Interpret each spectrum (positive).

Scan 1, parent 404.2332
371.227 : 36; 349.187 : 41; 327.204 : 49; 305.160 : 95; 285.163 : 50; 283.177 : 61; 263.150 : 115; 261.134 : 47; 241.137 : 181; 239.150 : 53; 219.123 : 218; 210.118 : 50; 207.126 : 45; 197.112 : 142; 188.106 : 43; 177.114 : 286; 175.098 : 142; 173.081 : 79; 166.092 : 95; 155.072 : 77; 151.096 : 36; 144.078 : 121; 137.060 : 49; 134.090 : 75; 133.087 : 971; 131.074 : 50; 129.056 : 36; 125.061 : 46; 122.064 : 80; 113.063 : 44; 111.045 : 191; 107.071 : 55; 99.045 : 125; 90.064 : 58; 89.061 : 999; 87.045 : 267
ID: Small ions: 155.072 C8H11O3+, 133.087 C6H13O3+, 111.045 C6H7O2+, 107.071 C4H11O3+, 99.045 C5H7O2+, 89.061 C4H9O2+, 87.045 C4H7O2+. Often a marker: 133.087 (polyethylene glycol unit), 89.061 (polyethylene glycol unit); isomers are possible. Retention time: 283 s.

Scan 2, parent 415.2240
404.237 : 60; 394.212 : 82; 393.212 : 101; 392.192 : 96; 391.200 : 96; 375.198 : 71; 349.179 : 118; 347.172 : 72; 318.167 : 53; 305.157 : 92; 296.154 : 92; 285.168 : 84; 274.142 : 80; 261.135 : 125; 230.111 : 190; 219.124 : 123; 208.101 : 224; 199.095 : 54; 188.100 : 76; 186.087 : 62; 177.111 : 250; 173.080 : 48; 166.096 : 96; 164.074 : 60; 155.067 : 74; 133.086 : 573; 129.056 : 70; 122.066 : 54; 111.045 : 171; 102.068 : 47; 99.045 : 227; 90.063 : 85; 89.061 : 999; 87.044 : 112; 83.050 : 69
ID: Small ions: 111.045 C6H7O2+, 99.045 C5H7O2+, 89.061 C4H9O2+, 87.044 C4H7O2+, 83.050 C5H7O+. Often a marker: 89.061 (polyethylene glycol unit); isomers are possible. Retention time: 283 s.

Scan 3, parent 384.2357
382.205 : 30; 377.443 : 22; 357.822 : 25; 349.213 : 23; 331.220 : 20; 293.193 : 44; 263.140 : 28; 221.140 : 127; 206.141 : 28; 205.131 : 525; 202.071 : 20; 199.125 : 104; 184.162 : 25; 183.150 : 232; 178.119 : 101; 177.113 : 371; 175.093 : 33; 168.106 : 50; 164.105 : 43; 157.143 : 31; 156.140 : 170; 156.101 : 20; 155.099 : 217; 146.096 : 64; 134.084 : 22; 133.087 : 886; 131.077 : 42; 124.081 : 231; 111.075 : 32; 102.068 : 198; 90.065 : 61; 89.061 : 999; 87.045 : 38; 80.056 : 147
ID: Small ions: 133.087 C6H13O3+, 89.061 C4H9O2+. Often a marker: 133.087 (polyethylene glycol unit), 89.061 (polyethylene glycol unit); isomers are possible. Retention time: 285 s.

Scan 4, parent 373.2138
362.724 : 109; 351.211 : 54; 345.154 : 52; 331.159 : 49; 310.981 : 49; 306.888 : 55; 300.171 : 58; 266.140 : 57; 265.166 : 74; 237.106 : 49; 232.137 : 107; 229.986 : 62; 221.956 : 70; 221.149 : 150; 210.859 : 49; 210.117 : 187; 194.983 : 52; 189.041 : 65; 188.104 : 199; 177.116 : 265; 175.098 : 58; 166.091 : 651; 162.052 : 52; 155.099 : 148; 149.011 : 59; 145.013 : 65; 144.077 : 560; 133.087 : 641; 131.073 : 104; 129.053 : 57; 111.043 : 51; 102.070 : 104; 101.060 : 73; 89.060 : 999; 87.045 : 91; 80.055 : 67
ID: Likely magnesium adduct ion: MgC11H33N4O8+. Retention time: 281 s.

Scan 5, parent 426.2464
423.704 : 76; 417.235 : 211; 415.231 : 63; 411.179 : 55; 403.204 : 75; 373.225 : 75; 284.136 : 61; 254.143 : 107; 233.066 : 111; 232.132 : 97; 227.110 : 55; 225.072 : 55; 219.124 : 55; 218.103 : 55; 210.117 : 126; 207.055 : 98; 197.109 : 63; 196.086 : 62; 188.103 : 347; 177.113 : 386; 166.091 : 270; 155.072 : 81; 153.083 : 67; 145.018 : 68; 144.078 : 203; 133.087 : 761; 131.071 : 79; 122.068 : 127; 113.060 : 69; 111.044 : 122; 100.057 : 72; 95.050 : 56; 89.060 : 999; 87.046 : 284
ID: Small ions: 155.072 C8H11O3+, 133.087 C6H13O3+, 131.071 C6H11O3+, 113.060 C6H9O2+, 95.050 C6H7O+, 89.060 C4H9O2+. Often a marker: 133.087 (polyethylene glycol unit), 89.060 (polyethylene glycol unit); isomers are possible. Retention time: 288 s.

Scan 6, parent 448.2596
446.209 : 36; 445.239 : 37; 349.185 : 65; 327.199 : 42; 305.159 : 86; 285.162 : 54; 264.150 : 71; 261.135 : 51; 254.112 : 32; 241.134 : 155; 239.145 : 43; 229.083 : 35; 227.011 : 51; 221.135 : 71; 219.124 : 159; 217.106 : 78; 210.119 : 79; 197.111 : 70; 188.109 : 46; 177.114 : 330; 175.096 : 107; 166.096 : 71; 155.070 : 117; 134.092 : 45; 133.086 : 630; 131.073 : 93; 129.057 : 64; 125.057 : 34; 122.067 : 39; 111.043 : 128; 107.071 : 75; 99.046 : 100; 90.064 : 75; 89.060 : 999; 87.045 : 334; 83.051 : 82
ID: Small ions: 107.071 C4H11O3+, 89.060 C4H9O2+, 87.045 C4H7O2+. Often a marker: 89.060 (polyethylene glycol unit); isomers are possible. Retention time: 292 s.

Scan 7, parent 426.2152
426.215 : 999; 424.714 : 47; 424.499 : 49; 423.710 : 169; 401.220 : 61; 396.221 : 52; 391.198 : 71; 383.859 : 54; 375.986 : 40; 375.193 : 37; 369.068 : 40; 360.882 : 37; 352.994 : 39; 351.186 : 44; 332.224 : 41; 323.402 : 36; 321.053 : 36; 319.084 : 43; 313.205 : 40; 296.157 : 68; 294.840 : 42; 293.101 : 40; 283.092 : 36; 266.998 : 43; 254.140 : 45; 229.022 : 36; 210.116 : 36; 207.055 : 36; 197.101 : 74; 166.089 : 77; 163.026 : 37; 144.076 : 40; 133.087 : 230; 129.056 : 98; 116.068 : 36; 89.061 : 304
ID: Precursor loses C2H5NO2 to 351.186. Small ions: 89.061 C4H9O2+. Often a marker: 89.061 (polyethylene glycol unit); isomers are possible. Retention time: 284 s.

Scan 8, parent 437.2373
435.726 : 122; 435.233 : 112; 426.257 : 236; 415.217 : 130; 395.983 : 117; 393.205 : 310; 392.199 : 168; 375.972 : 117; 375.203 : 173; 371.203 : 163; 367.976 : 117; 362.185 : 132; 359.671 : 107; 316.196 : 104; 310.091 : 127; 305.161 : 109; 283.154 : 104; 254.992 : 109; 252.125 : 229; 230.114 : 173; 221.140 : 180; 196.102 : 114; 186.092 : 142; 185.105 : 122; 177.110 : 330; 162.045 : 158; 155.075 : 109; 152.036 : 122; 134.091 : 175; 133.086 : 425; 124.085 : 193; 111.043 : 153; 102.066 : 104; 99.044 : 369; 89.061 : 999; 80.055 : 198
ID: Small ions: 102.066 C3H8N3O+, 89.061 C4H9O2+. Often a marker: 89.061 (polyethylene glycol unit); isomers are possible. Retention time: 289 s.

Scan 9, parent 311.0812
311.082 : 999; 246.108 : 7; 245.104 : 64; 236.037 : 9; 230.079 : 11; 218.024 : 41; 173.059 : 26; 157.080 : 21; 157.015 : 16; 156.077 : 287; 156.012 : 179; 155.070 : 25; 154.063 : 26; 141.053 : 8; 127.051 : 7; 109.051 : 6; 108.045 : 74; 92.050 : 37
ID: Likely Sulfadimethoxine, COc1cc(NS(=O)(=O)c2ccc(N)cc2)nc(OC)n1 (C12H14N4O4S, [M+H]+). Class: Benzene and substituted derivatives. Retention time: 298 s.
Possible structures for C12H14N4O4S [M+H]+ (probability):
0.79 Sulfadimethoxine, COc1cc(NS(=O)(=O)c2ccc(N)cc2)nc(OC)n1
0.09 sulphamoprine, COc1cc(OC)nc(NS(=O)(=O)c2ccc(N)cc2)n1
0.05 Sulfadoxine, COc1ncnc(NS(=O)(=O)c2ccc(N)cc2)c1OC
0.07 none of these
Assigned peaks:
92.050 = C6H6N+ from *c1ccc(N)cc1
108.045 = C6H6NO+
156.012 = C6H6NO2S+ from *S(=O)(=O)c1ccc(N)cc1
156.077 = C6H10N3O2+ from *Nc1cc(OC)nc(OC)n1
218.024 = C6H8N3O4S+ from *S(=O)(=O)Nc1cc(OC)nc(OC)n1
311.082 = C12H15N4O4S+ precursor

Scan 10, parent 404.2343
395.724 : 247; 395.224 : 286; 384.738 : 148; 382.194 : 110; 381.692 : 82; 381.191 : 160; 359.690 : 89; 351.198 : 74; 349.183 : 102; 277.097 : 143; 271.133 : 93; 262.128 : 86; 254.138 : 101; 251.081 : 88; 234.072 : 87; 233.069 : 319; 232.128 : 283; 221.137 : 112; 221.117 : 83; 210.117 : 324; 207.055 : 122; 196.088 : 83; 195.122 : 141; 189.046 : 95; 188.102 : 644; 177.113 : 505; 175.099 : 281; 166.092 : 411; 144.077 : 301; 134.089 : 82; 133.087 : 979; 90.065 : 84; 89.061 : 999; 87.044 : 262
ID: Small ions: 144.077 C5H10N3O2+, 133.087 C6H13O3+, 89.061 C4H9O2+, 87.044 C4H7O2+. Often a marker: 133.087 (polyethylene glycol unit), 89.061 (polyethylene glycol unit); isomers are possible. Retention time: 284 s.

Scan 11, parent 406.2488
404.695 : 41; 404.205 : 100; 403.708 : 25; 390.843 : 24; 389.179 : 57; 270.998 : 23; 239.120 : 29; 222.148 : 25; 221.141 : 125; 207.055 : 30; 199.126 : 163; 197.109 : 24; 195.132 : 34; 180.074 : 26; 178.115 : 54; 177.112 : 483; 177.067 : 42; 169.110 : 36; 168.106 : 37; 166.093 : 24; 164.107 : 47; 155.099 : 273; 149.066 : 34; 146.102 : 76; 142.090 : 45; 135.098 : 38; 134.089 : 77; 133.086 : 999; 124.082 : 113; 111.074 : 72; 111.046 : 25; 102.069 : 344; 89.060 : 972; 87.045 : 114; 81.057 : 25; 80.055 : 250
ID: Small ions: 89.060 C4H9O2+, 87.045 C4H7O2+. Often a marker: 89.060 (polyethylene glycol unit); isomers are possible. Retention time: 289 s.

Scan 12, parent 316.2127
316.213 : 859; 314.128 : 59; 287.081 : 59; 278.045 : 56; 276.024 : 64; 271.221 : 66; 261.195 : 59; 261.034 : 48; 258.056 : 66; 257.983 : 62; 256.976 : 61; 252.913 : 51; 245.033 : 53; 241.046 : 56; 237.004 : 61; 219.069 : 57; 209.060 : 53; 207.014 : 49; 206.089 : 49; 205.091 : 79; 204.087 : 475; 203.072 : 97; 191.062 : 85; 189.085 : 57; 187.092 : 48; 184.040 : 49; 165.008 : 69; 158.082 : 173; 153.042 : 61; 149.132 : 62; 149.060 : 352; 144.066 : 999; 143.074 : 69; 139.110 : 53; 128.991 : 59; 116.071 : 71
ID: Best ion formula, uncertain: C16H30NO5+. Retention time: 335 s.
Assigned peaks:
116.071 = C5H10NO2+
144.066 = C6H10NO3+ (loss of C10H20O2)
149.060 = C9H9O2+ (loss of C7H21NO3)
158.082 = C7H12NO3+ (loss of C9H18O2)
316.213 = C16H30NO5+ precursor

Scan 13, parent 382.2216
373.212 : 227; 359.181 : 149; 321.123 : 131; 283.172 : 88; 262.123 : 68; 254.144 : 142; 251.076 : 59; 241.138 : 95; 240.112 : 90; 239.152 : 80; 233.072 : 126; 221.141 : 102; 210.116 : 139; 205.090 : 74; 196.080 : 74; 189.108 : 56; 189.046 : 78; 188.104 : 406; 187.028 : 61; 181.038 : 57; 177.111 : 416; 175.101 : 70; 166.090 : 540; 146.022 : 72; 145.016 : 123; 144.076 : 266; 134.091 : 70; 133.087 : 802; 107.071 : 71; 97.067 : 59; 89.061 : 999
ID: Small ions: 133.087 C6H13O3+, 107.071 C4H11O3+, 89.061 C4H9O2+. Often a marker: 133.087 (polyethylene glycol unit), 89.061 (polyethylene glycol unit); isomers are possible. Retention time: 280 s.

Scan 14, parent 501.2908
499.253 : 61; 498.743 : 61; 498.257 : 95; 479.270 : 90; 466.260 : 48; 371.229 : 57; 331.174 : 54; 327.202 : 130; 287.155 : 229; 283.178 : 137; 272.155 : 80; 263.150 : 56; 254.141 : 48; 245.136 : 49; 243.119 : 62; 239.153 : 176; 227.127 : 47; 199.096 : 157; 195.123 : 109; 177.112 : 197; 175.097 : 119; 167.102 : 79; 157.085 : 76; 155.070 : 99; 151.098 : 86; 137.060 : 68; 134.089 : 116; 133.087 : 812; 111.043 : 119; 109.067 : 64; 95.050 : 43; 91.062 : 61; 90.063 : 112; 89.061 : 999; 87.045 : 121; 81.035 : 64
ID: Small ions: 151.098 C6H15O4+, 133.087 C6H13O3+, 89.061 C4H9O2+, 87.045 C4H7O2+. Often a marker: 133.087 (polyethylene glycol unit), 89.061 (polyethylene glycol unit); isomers are possible. Retention time: 283 s.

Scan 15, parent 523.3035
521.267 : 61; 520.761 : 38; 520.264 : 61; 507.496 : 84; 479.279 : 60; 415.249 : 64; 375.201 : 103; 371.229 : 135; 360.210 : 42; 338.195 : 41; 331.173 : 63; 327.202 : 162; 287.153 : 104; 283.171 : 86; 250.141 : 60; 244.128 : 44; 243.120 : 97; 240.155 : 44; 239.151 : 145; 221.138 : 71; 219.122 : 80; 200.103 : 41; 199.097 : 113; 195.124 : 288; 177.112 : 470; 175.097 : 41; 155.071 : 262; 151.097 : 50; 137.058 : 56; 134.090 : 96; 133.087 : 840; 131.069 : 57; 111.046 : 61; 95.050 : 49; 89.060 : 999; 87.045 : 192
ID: Best ion formula, uncertain: C30H44NaO6+. This scan alone may not settle the call. Retention time: 288 s.
Assigned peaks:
87.045 = C4H7O2+
95.050 = C6H7O+
111.046 = C6H7O2+
137.058 = C6H10NaO2+
151.097 = C6H15O4+
155.071 = C8H11O3+
175.097 = C8H15O4+
195.124 = C8H19O5+
199.097 = C10H15O4+
239.151 = C10H23O6+
283.171 = C19H23O2+
479.279 = C28H40NaO5+ (loss of C2H4O)

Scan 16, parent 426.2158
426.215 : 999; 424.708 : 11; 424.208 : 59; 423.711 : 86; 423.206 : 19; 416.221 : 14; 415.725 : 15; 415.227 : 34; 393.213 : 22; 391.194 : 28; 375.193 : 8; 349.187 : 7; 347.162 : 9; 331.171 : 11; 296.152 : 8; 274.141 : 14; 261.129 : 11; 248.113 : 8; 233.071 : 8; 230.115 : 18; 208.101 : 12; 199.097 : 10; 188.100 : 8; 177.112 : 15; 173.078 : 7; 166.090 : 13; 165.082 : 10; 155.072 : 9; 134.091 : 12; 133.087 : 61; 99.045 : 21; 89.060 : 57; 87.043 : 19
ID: Small ions: 133.087 C6H13O3+, 99.045 C5H7O2+, 89.060 C4H9O2+. Often a marker: 133.087 (polyethylene glycol unit), 89.060 (polyethylene glycol unit); isomers are possible. Retention time: 282 s.

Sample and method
Species: Mus musculus
Mass spectrometer: maXis 4G
Preparation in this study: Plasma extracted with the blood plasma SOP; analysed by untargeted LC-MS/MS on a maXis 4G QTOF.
Group: germ-free mouse
Dataset: Nobel twin study blood plasma
Tags: blood, serum, twins, NAFLD, Cirrhosis
